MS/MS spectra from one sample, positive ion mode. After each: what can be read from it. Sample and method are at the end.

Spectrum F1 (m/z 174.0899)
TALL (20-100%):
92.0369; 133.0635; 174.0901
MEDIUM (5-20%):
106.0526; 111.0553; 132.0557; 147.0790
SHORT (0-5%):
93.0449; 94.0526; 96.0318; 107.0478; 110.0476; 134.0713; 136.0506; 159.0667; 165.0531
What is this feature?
Small ions: 132.0557 C7H6N3+. No confident formula. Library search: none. Elutes at 12.6 min.

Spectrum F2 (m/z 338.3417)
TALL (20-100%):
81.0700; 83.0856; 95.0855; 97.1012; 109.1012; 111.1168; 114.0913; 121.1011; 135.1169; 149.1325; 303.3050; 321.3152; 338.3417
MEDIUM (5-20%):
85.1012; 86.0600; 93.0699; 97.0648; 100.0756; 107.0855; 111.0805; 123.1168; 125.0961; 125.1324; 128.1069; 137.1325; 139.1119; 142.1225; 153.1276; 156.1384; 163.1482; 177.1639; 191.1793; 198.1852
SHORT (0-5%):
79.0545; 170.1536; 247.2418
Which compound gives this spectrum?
Ion C22H44NO+, likely [M+H]+ of C22H43NO; structure open. Class: Fatty Acyls. Estimated probability 0.98. Elutes at 12.7 min.
Assigned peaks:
79.0545 C6H7+
81.0700 C6H9+
83.0856 C6H11+
85.1012 C6H13+
86.0600 C4H8NO+
93.0699 C7H9+
95.0855 C7H11+
97.0648 C6H9O+
97.1012 C7H13+
100.0756 C5H10NO+
107.0855 C8H11+
109.1012 C8H13+
111.0805 C7H11O+
111.1168 C8H15+
114.0913 C6H12NO+
121.1011 C9H13+
123.1168 C9H15+
125.0961 C8H13O+
125.1324 C9H17+
128.1069 C7H14NO+
135.1169 C10H15+
137.1325 C10H17+
139.1119 C9H15O+
142.1225 C8H16NO+
149.1325 C11H17+
153.1276 C10H17O+
156.1384 C9H18NO+
163.1482 C12H19+
170.1536 C10H20NO+
177.1639 C13H21+
198.1852 C12H24NO+
303.3050 C22H39+ (H2O + NH3 lost)
321.3152 C22H41O+ (NH3 lost)
338.3417 C22H44NO+ precursor

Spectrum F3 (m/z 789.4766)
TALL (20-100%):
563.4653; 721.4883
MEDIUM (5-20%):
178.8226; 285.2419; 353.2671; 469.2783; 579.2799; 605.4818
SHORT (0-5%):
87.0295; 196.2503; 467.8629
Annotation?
Tentative composition C39H74NaO12S+. Another ion of the same compound would help confirm this. Estimated probability 0.54. Elutes at 12.7 min.
Assigned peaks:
285.2419 C17H33O3+
353.2671 C19H38NaO4+
469.2783 C23H42NaO8+
579.2799 C25H48NaO11S+
605.4818 C34H69O6S+

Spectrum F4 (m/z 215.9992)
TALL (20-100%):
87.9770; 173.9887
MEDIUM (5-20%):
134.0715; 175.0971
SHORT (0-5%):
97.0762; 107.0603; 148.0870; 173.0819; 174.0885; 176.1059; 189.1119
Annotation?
Neutral losses: C2H2O to 173.9887. No confident formula. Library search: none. Elutes at 12.7 min.

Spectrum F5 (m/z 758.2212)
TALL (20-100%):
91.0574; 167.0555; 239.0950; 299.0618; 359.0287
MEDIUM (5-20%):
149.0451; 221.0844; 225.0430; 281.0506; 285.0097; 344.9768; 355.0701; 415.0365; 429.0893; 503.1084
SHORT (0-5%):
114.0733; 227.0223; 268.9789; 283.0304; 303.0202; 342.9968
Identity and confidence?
Likely siloxane background ion. Estimated probability 0.95. Elutes at 12.5 min.

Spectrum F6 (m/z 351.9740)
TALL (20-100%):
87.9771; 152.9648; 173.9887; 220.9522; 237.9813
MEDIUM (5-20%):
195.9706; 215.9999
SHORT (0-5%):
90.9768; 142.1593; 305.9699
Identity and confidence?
Likely inorganic or metal-containing ion. Estimated probability 0.80. Elutes at 12.6 min.

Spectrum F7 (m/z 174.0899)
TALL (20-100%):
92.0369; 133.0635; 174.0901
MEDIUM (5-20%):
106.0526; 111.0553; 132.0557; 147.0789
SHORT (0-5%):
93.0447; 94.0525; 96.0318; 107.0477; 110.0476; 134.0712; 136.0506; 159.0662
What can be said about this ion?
Small ions: 132.0557 C7H6N3+. No confident formula. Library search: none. Elutes at 12.5 min.

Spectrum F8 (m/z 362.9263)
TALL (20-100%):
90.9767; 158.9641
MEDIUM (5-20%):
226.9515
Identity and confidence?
Reads as salt cluster ion (C5H5O10Na6+). Estimated probability 0.94. Elutes at 12.5 min.

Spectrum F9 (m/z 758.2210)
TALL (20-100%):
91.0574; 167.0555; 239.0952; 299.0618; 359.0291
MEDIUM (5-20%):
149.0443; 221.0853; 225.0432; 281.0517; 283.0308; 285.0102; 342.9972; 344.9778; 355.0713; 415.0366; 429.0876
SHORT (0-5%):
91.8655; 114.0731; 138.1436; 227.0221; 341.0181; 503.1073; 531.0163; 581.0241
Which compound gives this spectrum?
Likely siloxane background ion. Estimated probability 0.95. Elutes at 12.6 min.

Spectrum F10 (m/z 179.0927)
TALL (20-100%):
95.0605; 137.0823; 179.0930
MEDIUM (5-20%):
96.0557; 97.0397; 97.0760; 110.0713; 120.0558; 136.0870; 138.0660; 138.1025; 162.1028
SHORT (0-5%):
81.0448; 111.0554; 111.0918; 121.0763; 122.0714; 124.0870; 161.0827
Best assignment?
Ion C8H11N4O+, likely [M+H]+ of C8H10N4O; structure open. Estimated probability 0.82. Elutes at 12.5 min.
Assigned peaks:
95.0605 C5H7N2+ (C3H4N2O lost)
96.0557 C4H6N3+ (C4H5NO lost)
97.0397 C4H5N2O+ (C4H6N2 lost)
97.0760 C5H9N2+ (C3H2N2O lost)
110.0713 C5H8N3+ (C3H3NO lost)
120.0558 C6H6N3+ (C2H5NO lost)
121.0763 C7H9N2+ (CH2N2O lost)
136.0870 C7H10N3+ (HNCO lost)
137.0823 C6H9N4+ (C2H2O lost)
138.0660 C6H8N3O+ (C2H3N lost)
161.0827 C8H9N4+ (H2O lost)
179.0930 C8H11N4O+ precursor

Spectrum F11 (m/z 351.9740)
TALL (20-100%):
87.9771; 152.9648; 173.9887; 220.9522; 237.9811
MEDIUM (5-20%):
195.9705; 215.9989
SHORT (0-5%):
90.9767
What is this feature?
Likely inorganic or metal-containing ion. Estimated probability 0.80. Elutes at 12.7 min.

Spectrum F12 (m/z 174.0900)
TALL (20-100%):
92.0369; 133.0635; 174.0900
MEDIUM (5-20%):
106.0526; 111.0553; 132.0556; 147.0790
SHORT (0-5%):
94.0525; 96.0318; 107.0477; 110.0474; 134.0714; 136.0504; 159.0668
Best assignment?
Neutral losses: HCN to 147.0790. Small ions: 132.0556 C7H6N3+. No confident formula. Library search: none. Elutes at 12.7 min.

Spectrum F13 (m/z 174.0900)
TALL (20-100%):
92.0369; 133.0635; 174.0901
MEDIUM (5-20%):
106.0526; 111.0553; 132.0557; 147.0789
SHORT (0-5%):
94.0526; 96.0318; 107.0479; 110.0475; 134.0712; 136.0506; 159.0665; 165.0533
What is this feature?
Neutral losses: HCN to 147.0789. Small ions: 132.0557 C7H6N3+. No confident formula. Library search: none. Elutes at 12.8 min.

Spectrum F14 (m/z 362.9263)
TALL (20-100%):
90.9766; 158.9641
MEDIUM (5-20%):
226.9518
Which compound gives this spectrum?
Reads as salt cluster ion (C5H5O10Na6+). Estimated probability 0.94. Elutes at 12.8 min.

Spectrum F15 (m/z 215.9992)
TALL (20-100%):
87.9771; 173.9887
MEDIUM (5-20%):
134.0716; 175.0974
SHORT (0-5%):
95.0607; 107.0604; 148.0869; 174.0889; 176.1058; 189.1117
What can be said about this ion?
Neutral losses: C2H2O to 173.9887. No confident formula. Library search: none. Elutes at 12.5 min.

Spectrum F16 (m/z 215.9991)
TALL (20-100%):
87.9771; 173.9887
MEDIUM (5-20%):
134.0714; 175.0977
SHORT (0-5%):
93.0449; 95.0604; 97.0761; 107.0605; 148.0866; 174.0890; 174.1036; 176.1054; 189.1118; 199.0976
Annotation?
Neutral losses: C2H2O to 173.9887. No confident formula. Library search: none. Elutes at 12.6 min.

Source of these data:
Source given for the study: environmental samples
MS platform: Q Exactive
Material: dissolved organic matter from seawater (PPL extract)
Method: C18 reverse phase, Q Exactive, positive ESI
Setting: oxycline
Extract: solid phase extraction (PPL), methanol
Project: Lab ETNP 2017 and 2018
Keywords: DOM, marine metabolomes
